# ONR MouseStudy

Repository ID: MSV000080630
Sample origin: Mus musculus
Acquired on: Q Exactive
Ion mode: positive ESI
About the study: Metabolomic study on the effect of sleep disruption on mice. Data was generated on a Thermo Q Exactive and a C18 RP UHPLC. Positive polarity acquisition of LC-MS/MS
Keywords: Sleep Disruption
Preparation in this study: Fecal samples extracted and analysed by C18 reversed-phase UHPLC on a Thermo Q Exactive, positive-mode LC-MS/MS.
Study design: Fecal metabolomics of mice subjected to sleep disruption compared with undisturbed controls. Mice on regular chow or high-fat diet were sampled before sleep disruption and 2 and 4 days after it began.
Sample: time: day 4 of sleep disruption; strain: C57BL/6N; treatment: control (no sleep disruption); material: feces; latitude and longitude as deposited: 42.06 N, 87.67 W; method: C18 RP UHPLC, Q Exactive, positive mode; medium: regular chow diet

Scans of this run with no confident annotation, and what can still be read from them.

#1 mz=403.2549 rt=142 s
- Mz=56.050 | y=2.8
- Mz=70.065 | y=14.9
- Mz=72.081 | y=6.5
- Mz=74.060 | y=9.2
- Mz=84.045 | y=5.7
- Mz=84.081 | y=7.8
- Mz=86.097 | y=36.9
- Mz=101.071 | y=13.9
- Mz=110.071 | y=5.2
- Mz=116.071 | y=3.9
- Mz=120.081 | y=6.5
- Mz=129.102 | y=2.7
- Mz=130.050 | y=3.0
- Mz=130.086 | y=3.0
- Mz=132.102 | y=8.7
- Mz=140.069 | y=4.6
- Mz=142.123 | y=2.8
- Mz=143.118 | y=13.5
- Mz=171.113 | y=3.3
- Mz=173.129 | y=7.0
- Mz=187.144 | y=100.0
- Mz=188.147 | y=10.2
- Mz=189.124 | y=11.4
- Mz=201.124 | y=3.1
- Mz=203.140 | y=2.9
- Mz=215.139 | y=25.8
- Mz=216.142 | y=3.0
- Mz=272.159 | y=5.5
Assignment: Likely formula C18H34N4O6 ([M+H]+, ion C18H35N4O6+).
Fragment ions: m/z 70.065 C4H8N+; m/z 72.081 C4H10N+; m/z 74.060 C3H8NO+; m/z 84.045 C4H6NO+; m/z 84.081 C5H10N+; m/z 86.097 C5H12N+; m/z 101.071 C4H9N2O+; m/z 110.071 C5H8N3+; m/z 120.081 C8H10N+; m/z 132.102 C6H14NO2+; m/z 143.118 C7H15N2O+; m/z 173.129 C8H17N2O2+; m/z 187.144 C9H19N2O2+; m/z 189.124 C8H17N2O3+; m/z 215.139 C10H19N2O3+; m/z 272.159 C12H22N3O4+

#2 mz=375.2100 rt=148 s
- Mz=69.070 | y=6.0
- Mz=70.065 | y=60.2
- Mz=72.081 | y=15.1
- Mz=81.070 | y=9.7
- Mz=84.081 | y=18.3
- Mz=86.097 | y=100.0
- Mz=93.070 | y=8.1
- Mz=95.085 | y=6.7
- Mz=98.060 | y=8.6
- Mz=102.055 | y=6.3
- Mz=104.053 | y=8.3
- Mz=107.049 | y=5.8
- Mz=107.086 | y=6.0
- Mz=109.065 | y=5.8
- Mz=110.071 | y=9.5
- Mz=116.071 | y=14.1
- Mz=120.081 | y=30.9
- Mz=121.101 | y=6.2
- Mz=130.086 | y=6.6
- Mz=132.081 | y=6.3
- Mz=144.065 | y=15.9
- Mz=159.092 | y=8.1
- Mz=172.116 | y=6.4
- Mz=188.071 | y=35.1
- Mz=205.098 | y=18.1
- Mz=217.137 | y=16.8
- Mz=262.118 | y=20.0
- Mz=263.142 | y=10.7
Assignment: Fragments with one fitting formula: 144.065 C6H10NO3+, 132.081 C9H10N+, 120.081 C8H10N+, 116.071 C5H10NO2+, 107.086 C8H11+, 102.055 C4H8NO2+, 95.085 C7H11+, 93.070 C7H9+, 86.097 C5H12N+, 84.081 C5H10N+, 81.070 C6H9+, 72.081 C4H10N+, 70.065 C4H8N+, 69.070 C5H9+. Candidate ion formulas, none certain: C21H31N2O2S+ 0.14.

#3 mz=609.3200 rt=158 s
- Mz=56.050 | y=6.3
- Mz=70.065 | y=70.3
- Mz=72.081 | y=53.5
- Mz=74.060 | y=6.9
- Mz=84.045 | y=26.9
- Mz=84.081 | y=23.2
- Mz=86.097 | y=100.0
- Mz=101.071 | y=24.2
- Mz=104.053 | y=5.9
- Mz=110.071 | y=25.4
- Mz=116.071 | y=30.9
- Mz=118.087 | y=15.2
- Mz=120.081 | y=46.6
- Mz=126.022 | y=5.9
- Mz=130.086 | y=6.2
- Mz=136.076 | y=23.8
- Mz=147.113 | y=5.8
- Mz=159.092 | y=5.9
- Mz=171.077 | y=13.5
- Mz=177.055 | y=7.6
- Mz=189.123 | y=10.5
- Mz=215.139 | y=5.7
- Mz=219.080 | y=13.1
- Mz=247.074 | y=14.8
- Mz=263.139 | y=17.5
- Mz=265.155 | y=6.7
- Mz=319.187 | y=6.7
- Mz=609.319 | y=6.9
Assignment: Likely formula C26H46N6O9 ([M+Na]+, ion C26H46N6NaO9+). This ion alone may not settle the call.
Fragment ions: m/z 56.050 C3H6N+; m/z 70.065 C4H8N+; m/z 72.081 C4H10N+; m/z 74.060 C3H8NO+; m/z 84.045 C4H6NO+; m/z 84.081 C5H10N+; m/z 86.097 C5H12N+; m/z 101.071 C4H9N2O+; m/z 110.071 C5H8N3+; m/z 116.071 C5H10NO2+; m/z 118.087 C5H12NO2+; m/z 120.081 C8H10N+; m/z 130.086 C6H12NO2+; m/z 136.076 C8H10NO+; m/z 159.092 C10H11N2+; m/z 177.055 C10H9O3+; m/z 189.123 C8H17N2O3+; m/z 215.139 C10H19N2O3+; m/z 609.319 C26H46N6NaO9+ precursor

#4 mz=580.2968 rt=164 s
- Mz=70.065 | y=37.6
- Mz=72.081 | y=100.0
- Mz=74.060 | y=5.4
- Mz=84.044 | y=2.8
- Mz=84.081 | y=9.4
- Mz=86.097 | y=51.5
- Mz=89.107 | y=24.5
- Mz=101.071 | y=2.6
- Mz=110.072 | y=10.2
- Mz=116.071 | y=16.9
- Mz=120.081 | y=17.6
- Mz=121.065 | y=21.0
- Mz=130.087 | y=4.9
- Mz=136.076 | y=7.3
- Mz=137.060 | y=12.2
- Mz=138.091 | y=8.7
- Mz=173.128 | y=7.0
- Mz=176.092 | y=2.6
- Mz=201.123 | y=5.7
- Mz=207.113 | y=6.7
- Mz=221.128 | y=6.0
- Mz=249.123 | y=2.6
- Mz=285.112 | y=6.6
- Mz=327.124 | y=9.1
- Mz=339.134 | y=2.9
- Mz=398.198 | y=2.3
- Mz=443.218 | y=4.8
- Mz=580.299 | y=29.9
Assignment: Fragments with one fitting formula: 120.081 C8H10N+, 116.071 C5H10NO2+, 89.107 C4H13N2+, 86.097 C5H12N+, 84.081 C5H10N+, 74.060 C3H8NO+, 72.081 C4H10N+, 70.065 C4H8N+.

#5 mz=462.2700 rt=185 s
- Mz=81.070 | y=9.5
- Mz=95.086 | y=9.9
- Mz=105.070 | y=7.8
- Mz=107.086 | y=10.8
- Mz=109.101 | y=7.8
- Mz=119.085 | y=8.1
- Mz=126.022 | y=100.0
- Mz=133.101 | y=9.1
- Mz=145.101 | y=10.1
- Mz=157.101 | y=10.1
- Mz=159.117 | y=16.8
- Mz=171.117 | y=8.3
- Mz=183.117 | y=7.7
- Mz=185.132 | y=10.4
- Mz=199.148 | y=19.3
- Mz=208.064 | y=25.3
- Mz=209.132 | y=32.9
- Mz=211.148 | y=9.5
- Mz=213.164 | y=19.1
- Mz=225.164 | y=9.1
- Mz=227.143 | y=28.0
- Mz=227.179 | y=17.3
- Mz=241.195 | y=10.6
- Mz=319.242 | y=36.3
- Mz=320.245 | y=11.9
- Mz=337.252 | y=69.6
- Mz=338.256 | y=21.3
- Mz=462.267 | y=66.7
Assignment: Tentative composition C26H40NO4S+.
Fragment ions: m/z 81.070 C6H9+; m/z 95.086 C7H11+; m/z 105.070 C8H9+; m/z 107.086 C8H11+; m/z 109.101 C8H13+; m/z 119.085 C9H11+; m/z 126.022 C2H8NO3S+; m/z 133.101 C10H13+; m/z 145.101 C11H13+; m/z 157.101 C12H13+; m/z 159.117 C12H15+; m/z 171.117 C13H15+; m/z 183.117 C14H15+; m/z 185.132 C14H17+; m/z 199.148 C15H19+; m/z 208.064 C7H14NO4S+; m/z 209.132 C16H17+; m/z 211.148 C16H19+; m/z 213.164 C16H21+; m/z 225.164 C17H21+; m/z 227.143 C16H19O+; m/z 227.179 C17H23+; m/z 241.195 C18H25+; m/z 319.242 C24H31+; m/z 337.252 C24H33O+; m/z 462.267 C26H40NO4S+ precursor

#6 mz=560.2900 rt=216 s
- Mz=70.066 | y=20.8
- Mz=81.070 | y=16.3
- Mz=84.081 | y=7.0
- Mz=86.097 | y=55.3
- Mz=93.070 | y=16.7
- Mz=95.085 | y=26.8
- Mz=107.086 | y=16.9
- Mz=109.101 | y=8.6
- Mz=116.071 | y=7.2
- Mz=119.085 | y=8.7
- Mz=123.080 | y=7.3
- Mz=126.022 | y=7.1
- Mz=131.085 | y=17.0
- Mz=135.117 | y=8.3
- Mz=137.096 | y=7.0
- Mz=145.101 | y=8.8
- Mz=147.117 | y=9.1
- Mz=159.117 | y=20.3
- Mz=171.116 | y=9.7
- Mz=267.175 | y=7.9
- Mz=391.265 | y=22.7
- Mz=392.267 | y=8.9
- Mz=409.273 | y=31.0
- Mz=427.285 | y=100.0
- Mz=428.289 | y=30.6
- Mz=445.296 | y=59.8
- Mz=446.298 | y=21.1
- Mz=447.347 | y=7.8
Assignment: Fragments with one fitting formula: 171.116 C13H15+, 159.117 C12H15+, 147.117 C11H15+, 145.101 C11H13+, 135.117 C10H15+, 131.085 C10H11+, 119.085 C9H11+, 116.071 C5H10NO2+, 109.101 C8H13+, 107.086 C8H11+, 95.085 C7H11+, 93.070 C7H9+, 86.097 C5H12N+, 84.081 C5H10N+, 81.070 C6H9+, 70.066 C4H8N+. Candidate ion formulas, none certain: C31H43KN3O4+ 0.47.

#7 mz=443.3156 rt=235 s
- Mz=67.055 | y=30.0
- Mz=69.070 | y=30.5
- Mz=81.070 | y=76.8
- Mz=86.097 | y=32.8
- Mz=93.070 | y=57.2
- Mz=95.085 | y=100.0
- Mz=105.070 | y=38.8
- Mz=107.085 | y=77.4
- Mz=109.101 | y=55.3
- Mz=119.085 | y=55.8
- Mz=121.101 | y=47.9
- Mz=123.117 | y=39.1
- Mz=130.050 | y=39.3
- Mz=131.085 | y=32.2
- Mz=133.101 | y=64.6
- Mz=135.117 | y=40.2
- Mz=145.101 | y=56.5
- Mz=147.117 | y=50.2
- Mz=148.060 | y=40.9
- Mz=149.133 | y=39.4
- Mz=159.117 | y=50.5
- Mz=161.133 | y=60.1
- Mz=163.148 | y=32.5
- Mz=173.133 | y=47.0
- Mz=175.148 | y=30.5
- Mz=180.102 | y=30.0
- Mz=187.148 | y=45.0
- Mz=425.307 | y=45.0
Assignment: Losses from the precursor: H2O to 425.307. Fragments with one fitting formula: 173.133 C13H17+, 163.148 C12H19+, 161.133 C12H17+, 159.117 C12H15+, 149.133 C11H17+, 147.117 C11H15+, 145.101 C11H13+, 135.117 C10H15+, 133.101 C10H13+, 131.085 C10H11+, 130.050 C5H8NO3+, 123.117 C9H15+, 119.085 C9H11+, 109.101 C8H13+, 107.085 C8H11+, 105.070 C8H9+, 95.085 C7H11+, 93.070 C7H9+, 86.097 C5H12N+, 81.070 C6H9+, 69.070 C5H9+, 67.055 C5H7+.

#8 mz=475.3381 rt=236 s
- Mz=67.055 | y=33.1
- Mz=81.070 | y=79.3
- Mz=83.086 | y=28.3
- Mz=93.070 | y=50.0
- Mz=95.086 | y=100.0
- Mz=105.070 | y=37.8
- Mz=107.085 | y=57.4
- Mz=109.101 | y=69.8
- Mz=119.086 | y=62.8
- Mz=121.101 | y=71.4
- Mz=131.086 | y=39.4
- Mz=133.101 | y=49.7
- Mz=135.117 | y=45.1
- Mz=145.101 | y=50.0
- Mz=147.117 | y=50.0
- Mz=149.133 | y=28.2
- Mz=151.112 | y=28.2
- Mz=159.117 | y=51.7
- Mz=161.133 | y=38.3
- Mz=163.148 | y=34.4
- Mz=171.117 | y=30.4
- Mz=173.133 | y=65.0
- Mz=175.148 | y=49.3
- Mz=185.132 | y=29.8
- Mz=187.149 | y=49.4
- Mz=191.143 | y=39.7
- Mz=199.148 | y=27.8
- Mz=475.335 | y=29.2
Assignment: Tentative composition C29H47O5+.
Fragment ions: m/z 67.055 C5H7+; m/z 81.070 C6H9+; m/z 83.086 C6H11+; m/z 93.070 C7H9+; m/z 95.086 C7H11+; m/z 105.070 C8H9+; m/z 107.085 C8H11+; m/z 109.101 C8H13+; m/z 119.086 C9H11+; m/z 131.086 C10H11+; m/z 133.101 C10H13+; m/z 135.117 C10H15+; m/z 145.101 C11H13+; m/z 147.117 C11H15+; m/z 149.133 C11H17+; m/z 151.112 C10H15O+; m/z 159.117 C12H15+; m/z 161.133 C12H17+; m/z 163.148 C12H19+; m/z 171.117 C13H15+; m/z 173.133 C13H17+; m/z 175.148 C13H19+; m/z 185.132 C14H17+; m/z 187.149 C14H19+; m/z 191.143 C13H19O+; m/z 199.148 C15H19+
